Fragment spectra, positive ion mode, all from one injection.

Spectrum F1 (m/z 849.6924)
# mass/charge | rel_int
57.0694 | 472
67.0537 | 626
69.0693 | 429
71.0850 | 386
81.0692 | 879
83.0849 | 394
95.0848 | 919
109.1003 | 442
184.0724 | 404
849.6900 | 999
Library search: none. No formula scored well. Small ions: 95.0848 C7H11+, 81.0692 C6H9+, 67.0537 C5H7+. tR 1045 s.

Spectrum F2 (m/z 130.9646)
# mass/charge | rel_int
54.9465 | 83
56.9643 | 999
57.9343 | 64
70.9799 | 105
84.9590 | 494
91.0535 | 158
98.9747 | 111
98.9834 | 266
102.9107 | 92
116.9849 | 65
Reads as calcium adduct ion (CaC2H3O4+). tR 1045 s.

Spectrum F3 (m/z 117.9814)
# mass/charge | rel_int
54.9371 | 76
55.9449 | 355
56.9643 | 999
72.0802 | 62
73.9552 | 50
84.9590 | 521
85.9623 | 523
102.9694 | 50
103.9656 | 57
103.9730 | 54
Reads as inorganic or metal-containing ion. tR 1045 s.

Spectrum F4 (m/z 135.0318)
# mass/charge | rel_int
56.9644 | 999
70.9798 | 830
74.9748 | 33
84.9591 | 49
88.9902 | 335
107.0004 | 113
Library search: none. No formula scored well. Mass differences fit C2H4 to 107.0004, C2H6O to 88.9902. tR 1046 s.

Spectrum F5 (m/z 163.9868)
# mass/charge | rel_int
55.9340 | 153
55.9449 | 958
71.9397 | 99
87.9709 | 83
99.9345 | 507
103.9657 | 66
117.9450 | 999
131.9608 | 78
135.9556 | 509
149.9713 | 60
Reads as inorganic or metal-containing ion. tR 1046 s.

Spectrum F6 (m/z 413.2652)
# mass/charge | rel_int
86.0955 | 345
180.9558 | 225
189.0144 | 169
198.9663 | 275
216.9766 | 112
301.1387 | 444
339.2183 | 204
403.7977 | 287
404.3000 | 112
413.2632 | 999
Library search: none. No formula scored well. Small ions: 86.0955 C5H12N+. tR 1047 s.

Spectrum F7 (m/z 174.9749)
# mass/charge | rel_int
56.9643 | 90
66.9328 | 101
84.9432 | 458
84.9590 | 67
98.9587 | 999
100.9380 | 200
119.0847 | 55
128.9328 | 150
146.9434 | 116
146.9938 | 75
Reads as inorganic or metal-containing ion. tR 1047 s.

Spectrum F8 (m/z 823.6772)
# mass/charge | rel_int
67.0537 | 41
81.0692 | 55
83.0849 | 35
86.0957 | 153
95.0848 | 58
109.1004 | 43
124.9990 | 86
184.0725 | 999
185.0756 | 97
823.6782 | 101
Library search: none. No formula scored well. Small ions: 95.0848 C7H11+, 86.0957 C5H12N+, 81.0692 C6H9+. tR 1047 s.

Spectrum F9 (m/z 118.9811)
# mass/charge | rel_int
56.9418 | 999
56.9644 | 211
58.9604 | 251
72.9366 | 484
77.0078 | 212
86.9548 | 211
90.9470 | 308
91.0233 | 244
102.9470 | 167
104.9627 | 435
Reads as inorganic or metal-containing ion. tR 1047 s.

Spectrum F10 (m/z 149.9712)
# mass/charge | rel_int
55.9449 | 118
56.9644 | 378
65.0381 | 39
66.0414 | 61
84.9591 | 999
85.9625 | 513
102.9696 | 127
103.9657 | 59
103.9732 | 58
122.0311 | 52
Reads as inorganic or metal-containing ion. tR 1047 s.

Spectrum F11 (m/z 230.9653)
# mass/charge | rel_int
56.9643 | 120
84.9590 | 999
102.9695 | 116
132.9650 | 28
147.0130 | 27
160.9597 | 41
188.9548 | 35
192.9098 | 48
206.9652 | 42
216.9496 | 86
Reads as inorganic or metal-containing ion. tR 1047 s.

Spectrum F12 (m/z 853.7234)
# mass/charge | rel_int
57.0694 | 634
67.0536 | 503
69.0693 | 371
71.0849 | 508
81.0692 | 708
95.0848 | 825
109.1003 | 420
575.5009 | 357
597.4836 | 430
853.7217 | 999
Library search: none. No formula scored well. Small ions: 95.0848 C7H11+, 81.0692 C6H9+, 57.0694 C4H9+. tR 1048 s.

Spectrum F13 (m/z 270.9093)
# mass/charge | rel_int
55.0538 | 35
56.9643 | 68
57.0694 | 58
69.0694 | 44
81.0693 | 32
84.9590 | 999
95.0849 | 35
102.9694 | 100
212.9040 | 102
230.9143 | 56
Reads as inorganic or metal-containing ion. tR 1049 s.

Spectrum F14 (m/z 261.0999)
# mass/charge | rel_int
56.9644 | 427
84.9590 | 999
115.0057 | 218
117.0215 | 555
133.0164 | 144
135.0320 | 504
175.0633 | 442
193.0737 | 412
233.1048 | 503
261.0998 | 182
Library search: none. No formula scored well. Mass differences fit CO to 233.1048. tR 1049 s.

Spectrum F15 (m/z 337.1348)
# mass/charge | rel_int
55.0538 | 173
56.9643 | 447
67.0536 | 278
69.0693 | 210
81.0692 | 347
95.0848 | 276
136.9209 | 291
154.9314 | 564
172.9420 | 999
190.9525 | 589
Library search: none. No formula scored well. Small ions: 95.0848 C7H11+, 81.0692 C6H9+, 67.0536 C5H7+. tR 1050 s.

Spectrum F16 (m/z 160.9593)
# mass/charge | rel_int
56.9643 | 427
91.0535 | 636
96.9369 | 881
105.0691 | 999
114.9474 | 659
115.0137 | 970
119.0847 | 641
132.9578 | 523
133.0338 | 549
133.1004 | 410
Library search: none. No formula scored well. tR 1050 s.

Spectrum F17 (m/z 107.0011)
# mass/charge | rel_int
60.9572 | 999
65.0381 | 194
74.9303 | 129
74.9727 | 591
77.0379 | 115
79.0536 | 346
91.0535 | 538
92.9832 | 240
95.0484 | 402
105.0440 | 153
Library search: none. No formula scored well. tR 1050 s.

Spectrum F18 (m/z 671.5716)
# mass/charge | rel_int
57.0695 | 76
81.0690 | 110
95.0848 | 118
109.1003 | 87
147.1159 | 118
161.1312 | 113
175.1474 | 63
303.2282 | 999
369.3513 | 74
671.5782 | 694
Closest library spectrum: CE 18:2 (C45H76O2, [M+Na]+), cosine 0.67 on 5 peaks; too weak to name it. No formula scored well. Small ions: 161.1312 C12H17+, 147.1159 C11H15+, 95.0848 C7H11+. tR 1051 s.

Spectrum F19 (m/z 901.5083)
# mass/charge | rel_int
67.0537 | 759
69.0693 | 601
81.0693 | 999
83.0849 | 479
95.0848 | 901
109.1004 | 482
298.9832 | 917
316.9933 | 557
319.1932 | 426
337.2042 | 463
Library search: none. No formula scored well. Small ions: 95.0848 C7H11+, 81.0693 C6H9+, 67.0537 C5H7+. tR 1051 s.

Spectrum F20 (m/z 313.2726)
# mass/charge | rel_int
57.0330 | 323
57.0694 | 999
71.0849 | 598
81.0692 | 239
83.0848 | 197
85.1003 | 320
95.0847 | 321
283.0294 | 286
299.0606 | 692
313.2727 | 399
A weak lead: MG 16:0, C19H38O4, [M+H-H2O]+. tR 1052 s.

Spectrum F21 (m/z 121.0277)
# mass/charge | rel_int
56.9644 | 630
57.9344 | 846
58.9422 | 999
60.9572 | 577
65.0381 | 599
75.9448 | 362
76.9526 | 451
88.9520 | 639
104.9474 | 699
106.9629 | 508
Ion formula probably C7H5O2+. Much of the strong signal is not assigned to this ion. tR 1054 s.

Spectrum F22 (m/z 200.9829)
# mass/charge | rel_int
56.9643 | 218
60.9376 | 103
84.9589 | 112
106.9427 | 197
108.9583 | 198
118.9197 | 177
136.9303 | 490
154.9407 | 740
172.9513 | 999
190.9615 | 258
Reads as inorganic or metal-containing ion. tR 1056 s.

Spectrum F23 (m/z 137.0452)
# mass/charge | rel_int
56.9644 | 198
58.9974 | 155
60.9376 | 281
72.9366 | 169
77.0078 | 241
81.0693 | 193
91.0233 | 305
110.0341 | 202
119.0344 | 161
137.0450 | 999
The ion is C5H5N4O+. This scan alone may not settle the call. Much of the strong signal is not assigned to this ion. tR 1057 s.

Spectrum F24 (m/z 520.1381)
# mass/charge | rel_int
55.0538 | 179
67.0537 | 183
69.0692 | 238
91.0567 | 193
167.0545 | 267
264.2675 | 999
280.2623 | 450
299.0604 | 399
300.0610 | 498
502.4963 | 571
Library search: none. No formula scored well. Small ions: 69.0692 C5H9+, 67.0537 C5H7+, 55.0538 C4H7+. tR 1058 s.

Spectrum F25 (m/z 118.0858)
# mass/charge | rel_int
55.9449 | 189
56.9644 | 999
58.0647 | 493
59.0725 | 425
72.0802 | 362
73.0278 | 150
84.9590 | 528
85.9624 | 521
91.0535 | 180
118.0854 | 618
Ion formula probably C5H12NO2+. Much of the strong signal is not assigned to this ion. tR 1059 s.

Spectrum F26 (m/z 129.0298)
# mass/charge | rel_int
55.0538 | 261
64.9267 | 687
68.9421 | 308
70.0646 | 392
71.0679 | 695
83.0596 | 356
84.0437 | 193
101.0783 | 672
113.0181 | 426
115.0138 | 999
Reads as magnesium adduct ion (MgC6H5N2+). tR 1060 s.

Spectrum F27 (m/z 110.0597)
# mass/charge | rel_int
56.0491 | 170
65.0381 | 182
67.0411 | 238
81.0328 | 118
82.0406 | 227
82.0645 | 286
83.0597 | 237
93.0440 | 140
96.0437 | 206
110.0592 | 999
Ion C6H8NO+, likely [M+H]+ of C6H7NO; structure open. tR 1060 s.

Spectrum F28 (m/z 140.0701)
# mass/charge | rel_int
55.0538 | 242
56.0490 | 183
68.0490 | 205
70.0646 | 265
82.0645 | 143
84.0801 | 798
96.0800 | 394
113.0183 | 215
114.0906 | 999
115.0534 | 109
The ion is C7H10NO2+. tR 1061 s.

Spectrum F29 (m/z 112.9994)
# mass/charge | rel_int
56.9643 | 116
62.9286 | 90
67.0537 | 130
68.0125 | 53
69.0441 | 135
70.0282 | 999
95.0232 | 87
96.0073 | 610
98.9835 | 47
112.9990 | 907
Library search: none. No formula scored well. tR 1063 s.

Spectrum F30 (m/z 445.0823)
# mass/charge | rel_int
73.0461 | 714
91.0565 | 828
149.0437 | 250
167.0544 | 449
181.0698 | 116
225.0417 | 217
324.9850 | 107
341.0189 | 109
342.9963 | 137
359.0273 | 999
Reads as siloxane background ion. tR 1063 s.

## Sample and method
Instrument: Orbitrap Fusion Lumos
Sample: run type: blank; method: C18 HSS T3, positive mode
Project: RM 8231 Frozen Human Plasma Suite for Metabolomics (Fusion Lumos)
